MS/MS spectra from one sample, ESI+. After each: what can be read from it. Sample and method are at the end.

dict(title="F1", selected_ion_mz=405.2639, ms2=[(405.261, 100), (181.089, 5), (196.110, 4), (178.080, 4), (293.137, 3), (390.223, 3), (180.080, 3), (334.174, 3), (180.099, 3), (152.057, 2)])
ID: Best ion formula, uncertain: C24H37O5+. tR 13.2 min.

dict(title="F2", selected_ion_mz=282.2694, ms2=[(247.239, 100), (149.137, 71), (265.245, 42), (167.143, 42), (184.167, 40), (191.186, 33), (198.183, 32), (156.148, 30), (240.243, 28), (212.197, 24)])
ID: No confident formula. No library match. tR 14.1 min.

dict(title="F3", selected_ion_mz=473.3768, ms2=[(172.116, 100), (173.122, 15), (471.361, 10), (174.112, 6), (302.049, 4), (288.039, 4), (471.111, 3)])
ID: Formula candidates: C26H53N2O3S+, score 0.10. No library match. tR 14.3 min.

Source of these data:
Organism: Pseudomonas psychrophila
Run details: medium: 10% cheese curd agar; extract: acetonitrile; method: Bruker compact qTOF, 90% methanol; strain: JB418
Dataset: 20200311 Pseudomonas psychrophila sp JB418 MS2
MassIVE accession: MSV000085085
